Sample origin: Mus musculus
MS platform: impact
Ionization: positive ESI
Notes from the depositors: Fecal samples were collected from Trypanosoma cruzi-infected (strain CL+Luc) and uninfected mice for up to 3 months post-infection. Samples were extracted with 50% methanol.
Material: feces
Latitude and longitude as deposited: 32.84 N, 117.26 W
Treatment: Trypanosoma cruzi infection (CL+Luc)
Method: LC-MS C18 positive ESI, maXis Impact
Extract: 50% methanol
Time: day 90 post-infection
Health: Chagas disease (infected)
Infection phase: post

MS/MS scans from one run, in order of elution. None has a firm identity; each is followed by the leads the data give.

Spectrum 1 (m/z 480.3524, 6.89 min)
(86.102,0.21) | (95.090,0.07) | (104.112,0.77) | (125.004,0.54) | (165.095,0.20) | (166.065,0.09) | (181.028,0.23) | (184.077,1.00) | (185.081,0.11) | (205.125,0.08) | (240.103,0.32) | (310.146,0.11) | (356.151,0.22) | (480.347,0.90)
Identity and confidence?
Likely formula C24H50NO6P ([M+H]+, ion C24H51NO6P+).

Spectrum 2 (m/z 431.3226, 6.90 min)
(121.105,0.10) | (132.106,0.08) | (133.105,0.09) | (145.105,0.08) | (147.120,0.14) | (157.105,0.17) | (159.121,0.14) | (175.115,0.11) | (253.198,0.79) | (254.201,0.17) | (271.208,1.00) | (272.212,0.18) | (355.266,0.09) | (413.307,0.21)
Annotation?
Formula candidates: C24H47O4S+, score 0.08.

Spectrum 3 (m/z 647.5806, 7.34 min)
(245.229,0.02) | (263.241,0.02) | (306.281,0.03) | (307.267,0.04) | (308.268,0.01) | (321.240,0.02) | (324.293,0.49) [C20H38NO2+] | (325.296,0.12) | (326.298,0.02) | (345.242,0.04) [C22H33O3+] | (346.274,1.00) [C22H36NO2+] | (347.277,0.23) | (348.279,0.03) | (645.429,0.04)
What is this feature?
Tentative composition C40H75N2O4+.

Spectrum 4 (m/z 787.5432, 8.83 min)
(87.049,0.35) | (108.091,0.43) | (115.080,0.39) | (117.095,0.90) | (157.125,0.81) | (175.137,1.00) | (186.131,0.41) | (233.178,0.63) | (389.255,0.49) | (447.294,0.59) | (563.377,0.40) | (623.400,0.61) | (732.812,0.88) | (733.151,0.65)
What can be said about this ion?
No annotation.

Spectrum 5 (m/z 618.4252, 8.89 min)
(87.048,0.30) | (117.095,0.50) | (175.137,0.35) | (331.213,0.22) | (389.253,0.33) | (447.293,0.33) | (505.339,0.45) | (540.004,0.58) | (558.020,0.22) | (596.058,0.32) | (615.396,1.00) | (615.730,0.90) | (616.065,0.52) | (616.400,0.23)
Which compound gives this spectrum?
Tentative composition C32H60NO10+. This spectrum alone may not be enough to confirm it. Some main peaks are unassigned, so the spectrum may be mixed.

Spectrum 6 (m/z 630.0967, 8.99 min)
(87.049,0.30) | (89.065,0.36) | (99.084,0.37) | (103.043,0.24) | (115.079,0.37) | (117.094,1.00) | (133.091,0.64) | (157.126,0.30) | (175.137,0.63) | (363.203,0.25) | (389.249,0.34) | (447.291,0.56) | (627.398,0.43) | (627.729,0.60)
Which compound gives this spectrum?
Reads as siloxane background ion. A better scan would help confirm this.

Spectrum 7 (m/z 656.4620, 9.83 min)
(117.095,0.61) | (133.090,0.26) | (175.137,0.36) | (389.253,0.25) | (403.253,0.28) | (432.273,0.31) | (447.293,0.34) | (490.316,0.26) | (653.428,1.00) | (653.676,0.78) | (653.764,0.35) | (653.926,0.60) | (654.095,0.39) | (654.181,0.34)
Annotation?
Tentative composition C32H66NO12+. This spectrum alone may not be enough to confirm it. Some main peaks are unassigned, so the spectrum may be mixed.
